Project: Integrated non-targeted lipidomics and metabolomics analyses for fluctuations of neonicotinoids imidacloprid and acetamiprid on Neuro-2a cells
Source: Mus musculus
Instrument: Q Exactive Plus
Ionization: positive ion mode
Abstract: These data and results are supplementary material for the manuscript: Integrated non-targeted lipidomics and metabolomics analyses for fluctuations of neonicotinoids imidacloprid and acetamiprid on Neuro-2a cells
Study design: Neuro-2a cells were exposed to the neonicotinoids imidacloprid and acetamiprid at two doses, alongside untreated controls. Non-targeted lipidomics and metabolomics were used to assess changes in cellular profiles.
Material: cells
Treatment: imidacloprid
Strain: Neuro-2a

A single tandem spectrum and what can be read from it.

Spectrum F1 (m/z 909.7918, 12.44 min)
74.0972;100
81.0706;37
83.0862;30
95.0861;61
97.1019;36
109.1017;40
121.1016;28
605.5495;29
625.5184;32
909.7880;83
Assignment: The ion is C57H106NaO6+. Likely class: Glycerolipids. Another ion of the same compound would help confirm this.
Assigned peaks: 909.7880: precursor; 625.5184: C39H70NaO4+; 605.5495: C37H74NaO4+; 121.1016: C9H13+; 109.1017: C8H13+; 97.1019: C7H13+; 95.0861: C7H11+; 83.0862: C6H11+; 81.0706: C6H9+
